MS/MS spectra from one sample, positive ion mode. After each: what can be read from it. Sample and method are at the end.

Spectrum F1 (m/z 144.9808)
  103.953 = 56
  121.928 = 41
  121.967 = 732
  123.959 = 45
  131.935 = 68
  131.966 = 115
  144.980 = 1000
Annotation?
Likely inorganic or metal-containing ion. It comes off at 9.4 min.

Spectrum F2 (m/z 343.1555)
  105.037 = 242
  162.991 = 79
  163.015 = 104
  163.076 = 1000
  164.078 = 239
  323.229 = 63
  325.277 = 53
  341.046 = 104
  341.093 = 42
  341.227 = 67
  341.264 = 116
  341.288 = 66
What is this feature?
[M+H]+ of C20H22O5; a weak lead is Di(propylene glycol) dibenzoate, CC(COCC(C)OC(=O)c1ccccc1)OC(=O)c1ccccc1 or something close to it. This scan alone may not settle the call. It comes off at 8.7 min.
Structure candidates for C20H22O5 [M+H]+, most likely first: Di(propylene glycol) dibenzoate, CC(COCC(C)OC(=O)c1ccccc1)OC(=O)c1ccccc1 0.44; 2-(2-benzoyloxypropoxy)propyl benzoate, CC(COC(=O)c1ccccc1)OCC(C)OC(=O)c1ccccc1 0.19; 3-(3-benzoyloxypropoxy)propyl benzoate, O=C(OCCCOCCCOC(=O)c1ccccc1)c1ccccc1 0.08; something else 0.29

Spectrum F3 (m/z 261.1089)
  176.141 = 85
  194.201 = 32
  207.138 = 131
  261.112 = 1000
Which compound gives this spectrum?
Tentative composition C13H18NaO4+. This ion alone may not settle the call. It comes off at 8.0 min.

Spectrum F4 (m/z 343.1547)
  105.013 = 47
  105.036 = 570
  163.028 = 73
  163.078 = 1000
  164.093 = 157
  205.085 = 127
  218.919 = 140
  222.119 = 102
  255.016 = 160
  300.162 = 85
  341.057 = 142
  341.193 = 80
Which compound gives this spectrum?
Tentative composition C20H23O5+. This scan alone may not settle the call. Some main peaks are unassigned, so the spectrum may be mixed. It comes off at 8.1 min.

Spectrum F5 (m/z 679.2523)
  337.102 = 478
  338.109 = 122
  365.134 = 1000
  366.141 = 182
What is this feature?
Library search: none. Ranked ion formulas (unconfirmed): C33H43O15+ (score 0.16, explains 86%); C28H43N2O17+ (score 0.10, explains 89%). It comes off at 9.9 min.

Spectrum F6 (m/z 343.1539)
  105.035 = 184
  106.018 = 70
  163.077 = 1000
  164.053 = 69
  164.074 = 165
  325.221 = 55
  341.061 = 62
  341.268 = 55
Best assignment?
[M+H]+ of C20H22O5, probably Di(propylene glycol) dibenzoate, CC(COCC(C)OC(=O)c1ccccc1)OC(=O)c1ccccc1. This scan alone may not settle the call. It comes off at 7.5 min.
Structure candidates for C20H22O5 [M+H]+, most likely first: Di(propylene glycol) dibenzoate, CC(COCC(C)OC(=O)c1ccccc1)OC(=O)c1ccccc1 0.76; 3-(3-benzoyloxypropoxy)propyl benzoate, O=C(OCCCOCCCOC(=O)c1ccccc1)c1ccccc1 0.05; 2-(2-benzoyloxypropoxy)propyl benzoate, CC(COC(=O)c1ccccc1)OCC(C)OC(=O)c1ccccc1 0.05; something else 0.14

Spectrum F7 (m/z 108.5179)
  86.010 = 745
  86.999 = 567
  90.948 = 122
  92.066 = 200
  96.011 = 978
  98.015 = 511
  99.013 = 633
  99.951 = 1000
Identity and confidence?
Likely inorganic or metal-containing ion. This scan alone may not settle the call. It comes off at 10.0 min.

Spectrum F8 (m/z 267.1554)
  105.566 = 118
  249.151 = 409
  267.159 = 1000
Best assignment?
Tentative composition C15H23O4+. This scan alone may not settle the call. It comes off at 9.9 min.

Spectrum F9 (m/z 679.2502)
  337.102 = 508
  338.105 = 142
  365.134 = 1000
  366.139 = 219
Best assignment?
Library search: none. Ranked ion formulas (unconfirmed): C40H39O10+ (score 0.34, explains 79%). It comes off at 9.4 min.

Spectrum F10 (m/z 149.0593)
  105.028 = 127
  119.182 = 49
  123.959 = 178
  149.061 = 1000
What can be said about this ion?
Ion formula C9H9O2+; adduct and structure open. This scan alone may not settle the call. It comes off at 7.4 min.

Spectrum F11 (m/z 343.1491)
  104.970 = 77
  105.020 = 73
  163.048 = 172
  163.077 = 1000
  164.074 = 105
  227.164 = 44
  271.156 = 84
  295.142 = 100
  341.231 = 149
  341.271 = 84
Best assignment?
[M+H]+ of C20H22O5, probably Di(propylene glycol) dibenzoate, CC(COCC(C)OC(=O)c1ccccc1)OC(=O)c1ccccc1. This scan alone may not settle the call. It comes off at 9.4 min.
Structure candidates for C20H22O5 [M+H]+, most likely first: Di(propylene glycol) dibenzoate, CC(COCC(C)OC(=O)c1ccccc1)OC(=O)c1ccccc1 0.74; 3-(3-benzoyloxypropoxy)propyl benzoate, O=C(OCCCOCCCOC(=O)c1ccccc1)c1ccccc1 0.07; 2-(2-benzoyloxypropoxy)propyl benzoate, CC(COC(=O)c1ccccc1)OCC(C)OC(=O)c1ccccc1 0.04; something else 0.15

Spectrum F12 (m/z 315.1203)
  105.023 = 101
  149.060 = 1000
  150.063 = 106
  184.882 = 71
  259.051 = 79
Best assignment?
[M+H]+ of C18H18O5; best candidate, uncertain: Diethylene glycol dibenzoate, O=C(OCCOCCOC(=O)c1ccccc1)c1ccccc1. It comes off at 8.9 min.
Structure candidates for C18H18O5 [M+H]+, most likely first: Diethylene glycol dibenzoate, O=C(OCCOCCOC(=O)c1ccccc1)c1ccccc1 0.62; something else 0.38

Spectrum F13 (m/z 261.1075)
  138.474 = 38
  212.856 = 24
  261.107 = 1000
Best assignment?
Tentative composition C13H18NaO4+. This ion alone may not settle the call. It comes off at 8.5 min.

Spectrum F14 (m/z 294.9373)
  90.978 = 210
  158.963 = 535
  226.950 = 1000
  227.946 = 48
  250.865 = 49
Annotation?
Probably not a sample metabolite as such: salt cluster ion, C4O4F6Na3+. It comes off at 9.9 min.

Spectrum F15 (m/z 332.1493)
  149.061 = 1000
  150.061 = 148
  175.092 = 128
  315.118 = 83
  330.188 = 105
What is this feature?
Likely formula C18H18O5 ([M+NH4]+, ion C18H22NO5+). It comes off at 7.6 min.
Structure candidates for C18H18O5 [M+NH4]+, most likely first: Diethylene glycol dibenzoate, O=C(OCCOCCOC(=O)c1ccccc1)c1ccccc1 0.39; something else 0.61

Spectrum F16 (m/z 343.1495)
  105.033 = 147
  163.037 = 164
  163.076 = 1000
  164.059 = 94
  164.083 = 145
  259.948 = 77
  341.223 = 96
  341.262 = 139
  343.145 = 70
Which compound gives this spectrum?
[M+H]+ of C20H22O5; best candidate, uncertain: Di(propylene glycol) dibenzoate, CC(COCC(C)OC(=O)c1ccccc1)OC(=O)c1ccccc1. This scan alone may not settle the call. It comes off at 8.6 min.
Structure candidates for C20H22O5 [M+H]+, most likely first: Di(propylene glycol) dibenzoate, CC(COCC(C)OC(=O)c1ccccc1)OC(=O)c1ccccc1 0.51; 2-(2-benzoyloxypropoxy)propyl benzoate, CC(COC(=O)c1ccccc1)OCC(C)OC(=O)c1ccccc1 0.09; 3-(3-benzoyloxypropoxy)propyl benzoate, O=C(OCCCOCCCOC(=O)c1ccccc1)c1ccccc1 0.08; 2-(1-benzoyloxypropan-2-yloxy)propyl benzoate, CC(COC(=O)c1ccccc1)OC(C)COC(=O)c1ccccc1 0.07; something else 0.25

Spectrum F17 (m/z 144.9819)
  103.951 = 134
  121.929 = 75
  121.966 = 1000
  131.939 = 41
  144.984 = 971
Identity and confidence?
Ion formula C5H2N2NaS+; adduct and structure open. This scan alone may not settle the call. Some main peaks are unassigned, so the spectrum may be mixed. It comes off at 8.8 min.

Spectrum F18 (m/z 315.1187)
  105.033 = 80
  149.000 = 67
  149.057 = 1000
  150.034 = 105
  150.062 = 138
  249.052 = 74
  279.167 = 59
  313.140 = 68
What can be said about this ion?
Tentative composition C18H19O5+. This scan alone may not settle the call. Some main peaks are unassigned, so the spectrum may be mixed. It comes off at 7.8 min.

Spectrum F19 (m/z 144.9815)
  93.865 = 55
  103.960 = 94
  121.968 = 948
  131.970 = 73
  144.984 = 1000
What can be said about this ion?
Tentative composition C5H2N2NaS+. It comes off at 8.3 min.

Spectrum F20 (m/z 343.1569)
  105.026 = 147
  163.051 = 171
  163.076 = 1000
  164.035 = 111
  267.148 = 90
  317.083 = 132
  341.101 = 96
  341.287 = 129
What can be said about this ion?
[M+H]+ of C20H22O5, probably Di(propylene glycol) dibenzoate, CC(COCC(C)OC(=O)c1ccccc1)OC(=O)c1ccccc1. This scan alone may not settle the call. It comes off at 9.5 min.
Structure candidates for C20H22O5 [M+H]+, most likely first: Di(propylene glycol) dibenzoate, CC(COCC(C)OC(=O)c1ccccc1)OC(=O)c1ccccc1 0.73; 3-(3-benzoyloxypropoxy)propyl benzoate, O=C(OCCCOCCCOC(=O)c1ccccc1)c1ccccc1 0.07; 2-(2-benzoyloxypropoxy)propyl benzoate, CC(COC(=O)c1ccccc1)OCC(C)OC(=O)c1ccccc1 0.04; something else 0.16

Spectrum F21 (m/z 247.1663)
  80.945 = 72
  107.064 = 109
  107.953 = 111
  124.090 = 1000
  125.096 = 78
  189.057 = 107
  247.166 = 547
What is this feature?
Tentative composition C12H19N6+. This scan alone may not settle the call. Some main peaks are unassigned, so the spectrum may be mixed. It comes off at 8.2 min.

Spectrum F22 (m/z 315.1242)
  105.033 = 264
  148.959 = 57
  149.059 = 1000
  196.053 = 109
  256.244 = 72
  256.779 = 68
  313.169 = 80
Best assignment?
[M+H]+ of C18H18O5, probably Diethylene glycol dibenzoate, O=C(OCCOCCOC(=O)c1ccccc1)c1ccccc1. It comes off at 8.3 min.
Structure candidates for C18H18O5 [M+H]+, most likely first: Diethylene glycol dibenzoate, O=C(OCCOCCOC(=O)c1ccccc1)c1ccccc1 0.74; something else 0.26

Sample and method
Mass spectrometer: maXis
Run type: blank
Method: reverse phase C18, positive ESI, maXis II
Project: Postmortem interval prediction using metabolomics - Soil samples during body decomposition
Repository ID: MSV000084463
